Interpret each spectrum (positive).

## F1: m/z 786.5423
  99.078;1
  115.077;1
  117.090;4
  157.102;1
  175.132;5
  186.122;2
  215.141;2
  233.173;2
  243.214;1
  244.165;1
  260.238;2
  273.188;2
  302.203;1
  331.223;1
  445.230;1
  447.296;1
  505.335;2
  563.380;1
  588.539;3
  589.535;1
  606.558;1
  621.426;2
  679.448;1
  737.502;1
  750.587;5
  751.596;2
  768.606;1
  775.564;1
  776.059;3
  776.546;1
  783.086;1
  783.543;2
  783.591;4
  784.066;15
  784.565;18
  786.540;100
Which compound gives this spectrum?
Best ion formula, uncertain: C46H77NO7P+. A better scan would help confirm this. RT 8.5 min.

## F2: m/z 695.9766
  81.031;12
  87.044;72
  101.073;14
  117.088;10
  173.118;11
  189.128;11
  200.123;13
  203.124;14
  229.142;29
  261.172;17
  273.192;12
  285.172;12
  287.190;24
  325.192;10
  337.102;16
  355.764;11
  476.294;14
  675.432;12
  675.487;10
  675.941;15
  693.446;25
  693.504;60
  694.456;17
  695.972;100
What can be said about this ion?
Low-mass fragments fit 173.118 C9H17O3+, 87.044 C4H7O2+. RT 8.5 min.

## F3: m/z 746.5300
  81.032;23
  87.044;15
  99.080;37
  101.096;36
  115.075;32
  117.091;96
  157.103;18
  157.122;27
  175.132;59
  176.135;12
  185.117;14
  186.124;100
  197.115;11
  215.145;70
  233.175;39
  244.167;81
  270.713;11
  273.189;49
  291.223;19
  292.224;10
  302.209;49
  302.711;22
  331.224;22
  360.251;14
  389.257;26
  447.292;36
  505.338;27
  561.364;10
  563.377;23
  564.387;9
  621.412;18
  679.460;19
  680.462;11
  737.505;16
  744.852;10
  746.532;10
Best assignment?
Low-mass fragments fit 101.096 C6H13O+, 87.044 C4H7O2+. RT 8.4 min.

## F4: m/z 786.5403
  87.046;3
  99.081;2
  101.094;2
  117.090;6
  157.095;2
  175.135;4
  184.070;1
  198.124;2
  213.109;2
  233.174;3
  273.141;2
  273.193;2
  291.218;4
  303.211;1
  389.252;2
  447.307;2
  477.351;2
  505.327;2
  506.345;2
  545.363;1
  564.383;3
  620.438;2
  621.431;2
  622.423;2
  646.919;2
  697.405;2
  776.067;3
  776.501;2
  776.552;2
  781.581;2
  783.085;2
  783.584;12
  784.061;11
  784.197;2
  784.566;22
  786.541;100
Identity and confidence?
Best ion formula, uncertain: C46H77NO7P+. A better scan would help confirm this. RT 8.5 min.

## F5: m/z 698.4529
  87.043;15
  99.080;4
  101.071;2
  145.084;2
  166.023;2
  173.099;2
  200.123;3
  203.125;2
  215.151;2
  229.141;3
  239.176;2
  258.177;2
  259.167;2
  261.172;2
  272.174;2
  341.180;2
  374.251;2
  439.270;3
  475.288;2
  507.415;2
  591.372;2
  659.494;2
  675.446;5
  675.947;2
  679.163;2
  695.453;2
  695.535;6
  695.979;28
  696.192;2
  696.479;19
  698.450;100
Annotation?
Low-mass fragments fit 101.071 C4H9N2O+, 99.080 C6H11O+, 87.043 C4H7O2+. RT 8.5 min.

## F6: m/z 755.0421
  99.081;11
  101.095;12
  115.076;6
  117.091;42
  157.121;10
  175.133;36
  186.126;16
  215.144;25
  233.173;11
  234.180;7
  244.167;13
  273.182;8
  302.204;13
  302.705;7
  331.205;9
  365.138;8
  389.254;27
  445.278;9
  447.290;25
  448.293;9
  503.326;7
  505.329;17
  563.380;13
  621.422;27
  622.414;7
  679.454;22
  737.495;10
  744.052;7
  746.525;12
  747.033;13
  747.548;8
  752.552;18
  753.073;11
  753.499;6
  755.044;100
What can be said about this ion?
Low-mass fragments fit 117.091 C6H13O2+, 115.076 C6H11O2+, 99.081 C6H11O+. RT 8.4 min.

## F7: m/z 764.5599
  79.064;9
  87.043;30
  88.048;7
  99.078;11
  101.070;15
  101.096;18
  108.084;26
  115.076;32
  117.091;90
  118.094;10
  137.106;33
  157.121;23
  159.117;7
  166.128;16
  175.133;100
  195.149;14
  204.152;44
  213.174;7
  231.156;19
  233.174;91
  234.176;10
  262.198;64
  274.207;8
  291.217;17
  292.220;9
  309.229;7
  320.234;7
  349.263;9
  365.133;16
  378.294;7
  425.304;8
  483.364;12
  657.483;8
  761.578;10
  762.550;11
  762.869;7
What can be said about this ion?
A weak lead: PC 36:4, C44H80NO8P, [M+H-H2O]+. A better scan would help confirm this. Estimated probability 0.68. RT 8.6 min.
Peaks: 101.096: C6H13O+; 117.091: C6H13O2+; 159.117: C12H15+; 175.133: C9H19O3+; 233.174: C12H25O4+; 320.234: C16H35NO3P+; 657.483: C37H70O7P+

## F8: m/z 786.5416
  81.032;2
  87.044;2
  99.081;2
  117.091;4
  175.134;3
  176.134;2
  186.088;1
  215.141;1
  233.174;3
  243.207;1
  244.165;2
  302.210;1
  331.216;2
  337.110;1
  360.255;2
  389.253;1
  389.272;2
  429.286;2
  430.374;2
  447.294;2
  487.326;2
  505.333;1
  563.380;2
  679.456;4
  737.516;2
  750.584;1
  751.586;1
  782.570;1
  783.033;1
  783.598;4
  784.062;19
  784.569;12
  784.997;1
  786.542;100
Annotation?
Best ion formula, uncertain: C46H77NO7P+. A better scan would help confirm this. RT 8.5 min.

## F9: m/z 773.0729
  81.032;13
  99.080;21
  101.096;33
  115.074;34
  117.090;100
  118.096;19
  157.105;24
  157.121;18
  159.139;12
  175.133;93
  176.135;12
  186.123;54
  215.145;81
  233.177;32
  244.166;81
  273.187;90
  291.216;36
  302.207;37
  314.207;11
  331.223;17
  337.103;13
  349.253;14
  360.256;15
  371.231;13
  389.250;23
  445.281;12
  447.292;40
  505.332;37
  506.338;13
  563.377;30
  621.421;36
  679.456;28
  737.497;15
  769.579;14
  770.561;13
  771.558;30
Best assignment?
Low-mass fragments fit 101.096 C6H13O+, 99.080 C6H11O+. RT 8.6 min.

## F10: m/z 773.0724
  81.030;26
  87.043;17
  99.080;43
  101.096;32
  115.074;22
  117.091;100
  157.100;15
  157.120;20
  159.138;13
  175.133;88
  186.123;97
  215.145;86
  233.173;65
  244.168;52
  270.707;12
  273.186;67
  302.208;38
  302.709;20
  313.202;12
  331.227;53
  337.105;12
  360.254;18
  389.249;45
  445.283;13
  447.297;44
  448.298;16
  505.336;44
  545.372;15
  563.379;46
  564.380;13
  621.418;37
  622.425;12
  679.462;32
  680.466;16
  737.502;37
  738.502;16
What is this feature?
Low-mass fragments fit 159.138 C9H19O2+, 157.100 C12H13+, 101.096 C6H13O+. RT 8.6 min.

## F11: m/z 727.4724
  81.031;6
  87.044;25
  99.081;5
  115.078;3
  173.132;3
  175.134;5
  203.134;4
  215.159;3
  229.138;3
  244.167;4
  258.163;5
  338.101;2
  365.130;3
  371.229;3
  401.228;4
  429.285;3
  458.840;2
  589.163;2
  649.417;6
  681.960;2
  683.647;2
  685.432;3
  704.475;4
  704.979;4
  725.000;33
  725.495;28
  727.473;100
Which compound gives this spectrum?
Low-mass fragments fit 173.132 C13H17+, 99.081 C6H11O+, 87.044 C4H7O2+. RT 8.6 min.

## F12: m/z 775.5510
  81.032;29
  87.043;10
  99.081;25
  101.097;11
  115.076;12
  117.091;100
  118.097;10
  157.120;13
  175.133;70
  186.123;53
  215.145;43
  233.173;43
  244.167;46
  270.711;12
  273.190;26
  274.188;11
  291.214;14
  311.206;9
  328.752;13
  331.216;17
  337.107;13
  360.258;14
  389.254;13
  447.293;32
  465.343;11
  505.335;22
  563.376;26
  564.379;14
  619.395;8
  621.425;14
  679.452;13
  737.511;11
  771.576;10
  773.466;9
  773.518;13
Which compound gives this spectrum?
Low-mass fragments fit 117.091 C6H13O2+, 101.097 C6H13O+. RT 8.5 min.

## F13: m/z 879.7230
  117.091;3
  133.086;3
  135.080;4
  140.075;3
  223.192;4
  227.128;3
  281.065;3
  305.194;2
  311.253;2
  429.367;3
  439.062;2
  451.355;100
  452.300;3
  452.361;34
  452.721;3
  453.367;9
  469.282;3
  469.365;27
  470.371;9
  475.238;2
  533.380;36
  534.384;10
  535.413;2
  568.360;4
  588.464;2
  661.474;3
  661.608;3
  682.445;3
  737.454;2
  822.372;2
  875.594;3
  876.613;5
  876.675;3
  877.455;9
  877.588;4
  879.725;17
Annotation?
Best ion formula, uncertain: C58H96NaO4+. A better scan would help confirm this. Estimated probability 0.85. RT 8.5 min.
Peaks: 453.367: C29H50NaO2+; 879.725: precursor

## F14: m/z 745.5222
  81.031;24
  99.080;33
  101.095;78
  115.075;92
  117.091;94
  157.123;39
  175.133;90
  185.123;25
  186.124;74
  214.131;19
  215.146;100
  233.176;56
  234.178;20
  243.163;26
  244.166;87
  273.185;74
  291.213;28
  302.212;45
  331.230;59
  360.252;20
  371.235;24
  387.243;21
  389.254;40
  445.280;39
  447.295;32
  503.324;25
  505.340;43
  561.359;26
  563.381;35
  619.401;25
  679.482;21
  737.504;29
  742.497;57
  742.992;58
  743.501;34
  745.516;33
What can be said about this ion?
Low-mass fragments fit 157.123 C9H17O2+, 117.091 C6H13O2+. RT 8.5 min.

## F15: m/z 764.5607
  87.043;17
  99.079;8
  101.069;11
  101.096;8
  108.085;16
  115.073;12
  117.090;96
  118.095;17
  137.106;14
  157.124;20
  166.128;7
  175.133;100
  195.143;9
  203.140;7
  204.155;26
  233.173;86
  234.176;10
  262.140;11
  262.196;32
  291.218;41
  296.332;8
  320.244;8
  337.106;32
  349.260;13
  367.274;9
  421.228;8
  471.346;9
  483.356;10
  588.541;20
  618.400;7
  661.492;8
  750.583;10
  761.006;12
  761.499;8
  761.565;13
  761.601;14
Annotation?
A weak lead: PC 36:4, C44H80NO8P, [M+H-H2O]+. A better scan would help confirm this. Estimated probability 0.68. RT 8.6 min.
Peaks: 87.043: C4H7O2+; 101.096: C6H13O+; 117.090: C6H13O2+; 175.133: C9H19O3+; 233.173: C12H25O4+; 291.218: C18H29NO2+•; 296.332: C20H42N+; 349.260: C21H35NO3+•; 661.492: C40H70O5P+

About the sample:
Organism or sample type: Homo sapiens
Instrument: maXis
Material: feces
Study: Danone fermentation study
Keywords: fecal, fermentation, fermented foods
